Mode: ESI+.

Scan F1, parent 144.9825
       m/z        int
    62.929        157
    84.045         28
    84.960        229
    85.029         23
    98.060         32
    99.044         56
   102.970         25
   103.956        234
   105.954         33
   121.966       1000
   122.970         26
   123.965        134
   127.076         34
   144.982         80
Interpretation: Reads as inorganic or metal-containing ion. A better scan would help confirm this. RT = 94 s

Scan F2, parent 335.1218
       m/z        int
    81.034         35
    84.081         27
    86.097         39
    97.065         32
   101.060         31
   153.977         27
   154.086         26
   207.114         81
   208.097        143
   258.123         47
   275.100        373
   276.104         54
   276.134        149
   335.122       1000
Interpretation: Likely formula C14H20N2O6 ([M+Na]+, ion C14H20N2NaO6+). This ion alone may not settle the call. RT = 94 s.
Assigned peaks: 81.034: C5H5O+; 84.081: C5H10N+; 86.097: C5H12N+; 97.065: C6H9O+; 101.060: C5H9O2+; 154.086: C8H12NO2+; 207.114: C11H15N2O2+; 208.097: C11H14NO3+; 275.100: C12H16N2NaO4+; 335.122: C14H20N2NaO6+ (precursor)

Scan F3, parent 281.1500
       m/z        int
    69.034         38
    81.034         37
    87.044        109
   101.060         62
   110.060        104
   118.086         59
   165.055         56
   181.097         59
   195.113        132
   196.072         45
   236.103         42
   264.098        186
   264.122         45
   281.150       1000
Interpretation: Ion formula probably C14H21N2O4+. A better scan would help confirm this. RT = 95 s.
Assigned peaks: 69.034: C4H5O+; 81.034: C5H5O+; 87.044: C4H7O2+; 101.060: C5H9O2+; 110.060: C6H8NO+; 118.086: C5H12NO2+; 165.055: C9H9O3+; 181.097: C9H13N2O2+; 195.113: C10H15N2O2+; 264.122: C14H18NO4+; 281.150: C14H21N2O4+ (precursor)

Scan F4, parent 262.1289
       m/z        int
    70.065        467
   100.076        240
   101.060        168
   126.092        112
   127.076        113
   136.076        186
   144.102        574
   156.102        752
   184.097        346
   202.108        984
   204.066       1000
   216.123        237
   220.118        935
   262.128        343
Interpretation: Likely formula C11H19NO6 ([M+H]+, ion C11H20NO6+). Likely class: Carboxylic acids and derivatives. RT = 96 s.
Assigned peaks: 70.065: C4H8N+; 100.076: C5H10NO+; 101.060: C5H9O2+; 126.092: C7H12NO+; 127.076: C7H11O2+; 136.076: C8H10NO+; 144.102: C7H14NO2+; 156.102: C8H14NO2+; 184.097: C9H14NO3+; 202.108: C9H16NO4+; 216.123: C10H18NO4+; 220.118: C9H18NO5+; 262.128: C11H20NO6+ (precursor)

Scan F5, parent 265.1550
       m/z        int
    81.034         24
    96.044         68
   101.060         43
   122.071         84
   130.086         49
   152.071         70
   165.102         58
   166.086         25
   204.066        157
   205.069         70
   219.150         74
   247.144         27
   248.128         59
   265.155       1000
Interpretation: Ion formula probably C14H21N2O3+. RT = 96 s.
Assigned peaks: 81.034: C5H5O+; 96.044: C5H6NO+; 101.060: C5H9O2+; 130.086: C6H12NO2+; 152.071: C8H10NO2+; 165.102: C9H13N2O+; 166.086: C9H12NO2+; 219.150: C13H19N2O+; 247.144: C14H19N2O2+; 248.128: C14H18NO3+; 265.155: C14H21N2O3+ (precursor)

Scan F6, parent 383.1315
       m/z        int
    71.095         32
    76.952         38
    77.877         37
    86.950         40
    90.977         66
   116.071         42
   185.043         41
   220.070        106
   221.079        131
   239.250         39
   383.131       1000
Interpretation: Likely formula C16H24O9 ([M+Na]+, ion C16H24NaO9+). RT = 97 s

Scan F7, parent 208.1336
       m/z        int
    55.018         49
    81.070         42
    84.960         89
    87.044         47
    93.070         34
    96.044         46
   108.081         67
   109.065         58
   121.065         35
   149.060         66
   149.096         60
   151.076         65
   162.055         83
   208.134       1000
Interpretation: Ion formula probably C12H18NO2+. RT = 97 s.
Assigned peaks: 55.018: C3H3O+; 81.070: C6H9+; 87.044: C4H7O2+; 93.070: C7H9+; 96.044: C5H6NO+; 108.081: C7H10N+; 109.065: C7H9O+; 121.065: C8H9O+; 149.060: C9H9O2+; 149.096: C10H13O+; 151.076: C9H11O2+; 208.134: C12H18NO2+ (precursor)

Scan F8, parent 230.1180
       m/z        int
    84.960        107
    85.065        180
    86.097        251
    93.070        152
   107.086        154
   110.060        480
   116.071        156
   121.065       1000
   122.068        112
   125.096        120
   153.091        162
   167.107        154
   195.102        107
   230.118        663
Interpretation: Likely formula C14H15NO2 ([M+H]+, ion C14H16NO2+). RT = 97 s.
Candidates for C14H15NO2 [M+H]+, with the chance of each: 12% Oc1ccc(CCNc2ccc(O)cc2)cc1 (in silico); 88% other
Assigned peaks: 85.065: C5H9O+; 93.070: C7H9+; 107.086: C8H11+; 110.060: C6H8NO+; 116.071: C5H10NO2+; 121.065: C8H9O+; 125.096: C8H13O+; 153.091: C9H13O2+; 230.118: C14H16NO2+ (precursor)

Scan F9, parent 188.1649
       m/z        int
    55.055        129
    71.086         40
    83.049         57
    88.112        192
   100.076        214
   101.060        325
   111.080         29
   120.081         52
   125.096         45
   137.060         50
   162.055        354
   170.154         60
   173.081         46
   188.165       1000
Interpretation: Likely formula C10H21NO2 ([M+H]+, ion C10H22NO2+). RT = 98 s.
Candidates for C10H21NO2 [M+H]+, with the chance of each: 6% 5-(3-methylbutylamino)pentanoic acid, CC(C)CCNCCCCC(=O)O; 4% 5-(pentylamino)pentanoic acid, CCCCCNCCCCC(=O)O; 90% other
Assigned peaks: 55.055: C4H7+; 71.086: C5H11+; 83.049: C5H7O+; 88.112: C5H14N+; 100.076: C5H10NO+; 101.060: C5H9O2+; 111.080: C7H11O+; 125.096: C8H13O+; 170.154: C10H20NO+; 188.165: C10H22NO2+ (precursor)

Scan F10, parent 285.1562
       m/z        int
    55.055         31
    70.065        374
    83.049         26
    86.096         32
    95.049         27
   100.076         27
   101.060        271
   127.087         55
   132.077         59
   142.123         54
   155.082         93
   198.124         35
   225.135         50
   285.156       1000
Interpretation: Likely formula C12H20N4O4 ([M+H]+, ion C12H21N4O4+). RT = 98 s.
Assigned peaks: 55.055: C4H7+; 70.065: C4H8N+; 83.049: C5H7O+; 86.096: C5H12N+; 95.049: C6H7O+; 100.076: C5H10NO+; 101.060: C5H9O2+; 127.087: C6H11N2O+; 132.077: C4H10N3O2+; 142.123: C8H16NO+; 155.082: C7H11N2O2+; 198.124: C9H16N3O2+; 225.135: C10H17N4O2+; 285.156: C12H21N4O4+ (precursor)

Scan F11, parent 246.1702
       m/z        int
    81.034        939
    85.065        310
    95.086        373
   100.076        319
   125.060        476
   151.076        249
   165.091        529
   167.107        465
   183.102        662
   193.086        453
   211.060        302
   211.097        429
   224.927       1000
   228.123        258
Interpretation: Ion formula probably C12H24NO4+. RT = 99 s.
Assigned peaks: 81.034: C5H5O+; 85.065: C5H9O+; 95.086: C7H11+; 125.060: C7H9O2+; 151.076: C9H11O2+; 165.091: C10H13O2+; 167.107: C10H15O2+; 183.102: C10H15O3+

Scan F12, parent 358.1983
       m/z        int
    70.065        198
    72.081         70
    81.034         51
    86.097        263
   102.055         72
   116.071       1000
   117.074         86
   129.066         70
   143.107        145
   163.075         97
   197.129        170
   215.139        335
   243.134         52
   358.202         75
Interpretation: Tentatively Glu-Ile-Pro, CCC(C)C(NC(=O)C(N)CCC(=O)O)C(=O)N1CCCC1C(=O)O or a related isomer (C16H27N3O6, [M+H]+). Likely class: Carboxylic acids and derivatives. RT = 99 s.
Candidates for C16H27N3O6 [M+H]+, with the chance of each: 24% Glu-Ile-Pro, CCC(C)C(NC(=O)C(N)CCC(=O)O)C(=O)N1CCCC1C(=O)O; 11% Glu-Leu-Pro, CC(C)CC(NC(=O)C(N)CCC(=O)O)C(=O)N1CCCC1C(=O)O; 65% other
Assigned peaks: 70.065: C4H8N+; 72.081: C4H10N+; 81.034: C5H5O+; 86.097: C5H12N+; 102.055: C4H8NO2+; 116.071: C5H10NO2+; 129.066: C5H9N2O2+; 143.107: C8H15O2+; 163.075: C10H11O2+; 197.129: C10H17N2O2+; 215.139: C10H19N2O3+; 243.134: C11H19N2O4+; 358.202: C16H28N3O6+ (precursor)

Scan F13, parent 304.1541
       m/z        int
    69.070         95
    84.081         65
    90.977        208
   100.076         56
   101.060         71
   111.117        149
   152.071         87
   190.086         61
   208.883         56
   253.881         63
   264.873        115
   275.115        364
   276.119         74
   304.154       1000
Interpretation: Ion formula probably C17H22NO4+. RT = 99 s.
Assigned peaks: 69.070: C5H9+; 84.081: C5H10N+; 100.076: C5H10NO+; 101.060: C5H9O2+; 111.117: C8H15+; 152.071: C8H10NO2+; 190.086: C11H12NO2+; 275.115: C15H17NO4+•; 304.154: C17H22NO4+ (precursor)

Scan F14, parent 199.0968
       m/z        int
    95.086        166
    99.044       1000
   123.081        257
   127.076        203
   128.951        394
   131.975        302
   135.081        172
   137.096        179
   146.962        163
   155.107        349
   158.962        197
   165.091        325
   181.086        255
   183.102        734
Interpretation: Likely formula C10H14O4 ([M+H]+, ion C10H15O4+). A better scan would help confirm this. RT = 100 s.
Assigned peaks: 95.086: C7H11+; 99.044: C5H7O2+; 123.081: C8H11O+; 127.076: C7H11O2+; 135.081: C9H11O+; 137.096: C9H13O+; 155.107: C9H15O2+; 181.086: C10H13O3+

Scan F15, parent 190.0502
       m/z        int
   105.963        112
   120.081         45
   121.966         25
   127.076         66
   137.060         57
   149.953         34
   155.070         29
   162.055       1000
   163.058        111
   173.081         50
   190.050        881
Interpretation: [M+H]+ of C10H7NO3; best candidate, uncertain: Kynurenic acid, O=C(O)c1cc(=O)c2ccccc2[nH]1. A better scan would help confirm this. RT = 100 s.
Candidates for C10H7NO3 [M+H]+, with the chance of each: 59% Kynurenic acid, O=C(O)c1cc(=O)c2ccccc2[nH]1; 6% 8-hydroxy-2-quinolinecarboxylic acid, O=C(O)c1ccc2cccc(O)c2n1; 35% other
Assigned peaks: 162.055: C9H8NO2+; 190.050: C10H8NO3+ (precursor)

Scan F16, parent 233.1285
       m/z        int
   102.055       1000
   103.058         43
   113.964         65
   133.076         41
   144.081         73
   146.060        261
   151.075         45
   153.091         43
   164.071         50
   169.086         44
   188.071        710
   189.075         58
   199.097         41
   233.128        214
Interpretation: Likely 2-(dimethylamino)-3-(1H-indol-3-yl)propanoic acid, CN(C)C(Cc1c[nH]c2ccccc12)C(=O)O (C13H16N2O2, [M+H]+). Likely class: Indoles and derivatives. RT = 100 s.
Candidates for C13H16N2O2 [M+H]+, with the chance of each: 76% 2-(dimethylamino)-3-(1H-indol-3-yl)propanoic acid, CN(C)C(Cc1c[nH]c2ccccc12)C(=O)O; 24% other
Assigned peaks: 102.055: C4H8NO2+; 133.076: C8H9N2+; 144.081: C10H10N+; 146.060: C9H8NO+; 151.075: C9H11O2+; 153.091: C9H13O2+; 164.071: C9H10NO2+; 188.071: C11H10NO2+; 233.128: C13H17N2O2+ (precursor)

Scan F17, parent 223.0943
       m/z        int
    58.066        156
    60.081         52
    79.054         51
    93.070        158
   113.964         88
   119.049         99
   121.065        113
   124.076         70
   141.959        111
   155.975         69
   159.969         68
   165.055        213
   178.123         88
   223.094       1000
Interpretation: Likely formula C10H16O4 ([M+Na]+, ion C10H16NaO4+). RT = 101 s

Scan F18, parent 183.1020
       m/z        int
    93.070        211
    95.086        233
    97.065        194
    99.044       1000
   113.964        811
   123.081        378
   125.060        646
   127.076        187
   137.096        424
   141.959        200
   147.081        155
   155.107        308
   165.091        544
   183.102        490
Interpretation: Likely formula C10H14O3 ([M+H]+, ion C10H15O3+). RT = 102 s.
Assigned peaks: 93.070: C7H9+; 95.086: C7H11+; 97.065: C6H9O+; 99.044: C5H7O2+; 123.081: C8H11O+; 125.060: C7H9O2+; 127.076: C7H11O2+; 137.096: C9H13O+; 147.081: C10H11O+; 155.107: C9H15O2+; 165.091: C10H13O2+; 183.102: C10H15O3+ (precursor)

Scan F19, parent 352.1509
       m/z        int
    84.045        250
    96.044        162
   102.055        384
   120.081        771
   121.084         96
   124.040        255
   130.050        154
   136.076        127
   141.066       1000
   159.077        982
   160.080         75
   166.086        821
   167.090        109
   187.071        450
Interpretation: Tentatively Gly-Glu-Phe, NCC(=O)NC(CCC(=O)O)C(=O)NC(Cc1ccccc1)C(=O)O or a related isomer (C16H21N3O6, [M+H]+). RT = 102 s.
Candidates for C16H21N3O6 [M+H]+, with the chance of each: 68% Gly-Glu-Phe, NCC(=O)NC(CCC(=O)O)C(=O)NC(Cc1ccccc1)C(=O)O; 4% Glu-Gly-Phe, NC(CCC(=O)O)C(=O)NCC(=O)NC(Cc1ccccc1)C(=O)O; 28% other
Assigned peaks: 84.045: C4H6NO+; 96.044: C5H6NO+; 102.055: C4H8NO2+; 120.081: C8H10N+; 124.040: C6H6NO2+; 130.050: C5H8NO3+; 136.076: C8H10NO+; 141.066: C6H9N2O2+; 159.077: C6H11N2O3+; 166.086: C9H12NO2+; 187.071: C7H11N2O4+

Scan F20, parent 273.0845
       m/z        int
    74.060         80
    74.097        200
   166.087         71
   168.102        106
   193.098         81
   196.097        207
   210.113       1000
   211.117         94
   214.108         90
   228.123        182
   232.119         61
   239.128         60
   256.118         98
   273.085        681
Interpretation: Composition C12H14N2NaO4+; not identified further. This ion alone may not settle the call. RT = 104 s

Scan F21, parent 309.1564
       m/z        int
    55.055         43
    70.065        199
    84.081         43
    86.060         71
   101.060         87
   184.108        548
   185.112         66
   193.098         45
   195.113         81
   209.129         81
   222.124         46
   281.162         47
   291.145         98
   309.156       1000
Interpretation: Ion formula probably C14H21N4O4+. A better scan would help confirm this. RT = 104 s.
Candidates for C14H20N4O4 [M+H]+, with the chance of each: 16% O=C1NCC(=O)N2CCCC2C(=O)NCC(=O)N2CCCC12; 5% O=C1CNC(=O)C2CCCN2C(=O)C2CCCN2C(=O)CN1 (in silico); 79% other
Assigned peaks: 55.055: C4H7+; 70.065: C4H8N+; 84.081: C5H10N+; 86.060: C4H8NO+; 101.060: C5H9O2+; 184.108: C8H14N3O2+; 193.098: C10H13N2O2+; 195.113: C10H15N2O2+; 209.129: C11H17N2O2+; 222.124: C11H16N3O2+; 281.162: C13H21N4O3+; 291.145: C14H19N4O3+; 309.156: C14H21N4O4+ (precursor)

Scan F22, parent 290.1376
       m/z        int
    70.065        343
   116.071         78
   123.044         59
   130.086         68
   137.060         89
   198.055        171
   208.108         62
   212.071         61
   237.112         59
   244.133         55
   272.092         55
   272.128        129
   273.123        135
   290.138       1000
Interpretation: Composition C16H20NO4+; not identified further. A better scan would help confirm this. RT = 104 s.
Candidates for C16H19NO4 [M+H]+, with the chance of each: 10% Pseudolycorine, COc1cc2c(cc1O)C1C(O)C(O)C=C3CCN(C2)C31; 90% other
Assigned peaks: 70.065: C4H8N+; 116.071: C5H10NO2+; 123.044: C7H7O2+; 130.086: C6H12NO2+; 137.060: C8H9O2+; 212.071: C13H10NO2+; 237.112: C13H17O4+; 244.133: C15H18NO2+; 272.128: C16H18NO3+; 290.138: C16H20NO4+ (precursor)

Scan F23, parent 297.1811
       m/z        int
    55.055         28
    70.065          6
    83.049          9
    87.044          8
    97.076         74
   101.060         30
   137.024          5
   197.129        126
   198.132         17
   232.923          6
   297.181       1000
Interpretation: Ion formula probably C15H25N2O4+. RT = 106 s.
Assigned peaks: 55.055: C4H7+; 70.065: C4H8N+; 83.049: C5H7O+; 87.044: C4H7O2+; 97.076: C5H9N2+; 101.060: C5H9O2+; 137.024: C7H5O3+; 197.129: C10H17N2O2+; 297.181: C15H25N2O4+ (precursor)

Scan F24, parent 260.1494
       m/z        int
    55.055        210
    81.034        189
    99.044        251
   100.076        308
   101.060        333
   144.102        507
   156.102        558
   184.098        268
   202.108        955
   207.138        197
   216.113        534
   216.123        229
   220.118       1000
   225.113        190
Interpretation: Ion formula probably C12H22NO5+. RT = 106 s.
Candidates for C12H21NO5 [M+H]+, with the chance of each: 5% CCOC(=O)COC1CC(N)C2OC(C)(C)OC12; 4% CC1(C)OC2OC(CN3CCOCC3)C(O)C2O1; 3% CC1(C)OCC(C2OC(N)C3OC(C)(C)OC32)O1; 88% other
Assigned peaks: 55.055: C4H7+; 81.034: C5H5O+; 99.044: C5H7O2+; 100.076: C5H10NO+; 101.060: C5H9O2+; 144.102: C7H14NO2+; 156.102: C8H14NO2+; 184.098: C9H14NO3+; 202.108: C9H16NO4+; 216.123: C10H18NO4+; 220.118: C9H18NO5+; 225.113: C12H17O4+

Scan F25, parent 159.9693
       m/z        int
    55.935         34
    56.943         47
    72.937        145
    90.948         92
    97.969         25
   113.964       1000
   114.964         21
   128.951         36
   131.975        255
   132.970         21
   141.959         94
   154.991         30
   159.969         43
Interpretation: Reads as inorganic or metal-containing ion. RT = 107 s

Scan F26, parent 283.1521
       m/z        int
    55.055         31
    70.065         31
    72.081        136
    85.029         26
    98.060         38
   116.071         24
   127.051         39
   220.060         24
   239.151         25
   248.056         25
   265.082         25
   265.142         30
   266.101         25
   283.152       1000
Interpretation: Losses from the precursor: H2O to 265.142. Fragments with one fitting formula: 116.071 C5H10NO2+, 98.060 C5H8NO+, 85.029 C4H5O2+, 72.081 C4H10N+, 70.065 C4H8N+, 55.055 C4H7+. Commonly read as 70.065 (proline immonium), though other structures fit. Formula: undetermined. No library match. RT = 107 s

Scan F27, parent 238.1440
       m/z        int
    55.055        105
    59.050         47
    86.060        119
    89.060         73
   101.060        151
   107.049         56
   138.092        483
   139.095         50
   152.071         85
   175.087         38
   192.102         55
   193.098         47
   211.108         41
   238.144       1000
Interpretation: Likely formula C13H19NO3 ([M+H]+, ion C13H20NO3+). RT = 108 s.
Candidates for C13H19NO3 [M+H]+, with the chance of each: 7% 7-Angelylretronecine, CC=C(C)C(=O)OC1CCN2CC=C(CO)C12; 6% CC=C(C)C(=O)OCC1=CCC2CCC(O)N12; 87% other
Assigned peaks: 55.055: C4H7+; 59.050: C3H7O+; 86.060: C4H8NO+; 101.060: C5H9O2+; 107.049: C7H7O+; 138.092: C8H12NO+; 152.071: C8H10NO2+; 192.102: C11H14NO2+; 238.144: C13H20NO3+ (precursor)

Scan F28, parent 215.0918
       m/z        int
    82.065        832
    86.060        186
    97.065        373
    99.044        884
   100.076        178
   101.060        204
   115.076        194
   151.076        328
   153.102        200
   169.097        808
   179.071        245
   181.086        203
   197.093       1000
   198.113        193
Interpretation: Losses from the precursor: 2 H2O to 179.071, CH2O2 + H2O to 151.076. Fragments with one fitting formula: 169.097 C8H13N2O2+, 115.076 C6H11O2+, 101.060 C5H9O2+, 99.044 C5H7O2+, 97.065 C6H9O+, 86.060 C4H8NO+, 82.065 C5H8N+. Formula: undetermined. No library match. RT = 108 s

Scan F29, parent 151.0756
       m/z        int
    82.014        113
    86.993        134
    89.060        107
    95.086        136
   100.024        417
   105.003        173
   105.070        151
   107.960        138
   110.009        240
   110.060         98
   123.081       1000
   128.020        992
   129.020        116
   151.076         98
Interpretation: Composition C9H11O2+; not identified further. Some main peaks are unassigned, so the spectrum may be mixed. RT = 109 s

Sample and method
Organism: Homo sapiens
Acquired on: Q Exactive
Study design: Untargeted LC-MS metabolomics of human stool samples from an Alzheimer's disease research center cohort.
Sample metadata: material: stool
Dataset: U19 Stanford ADRC Samples
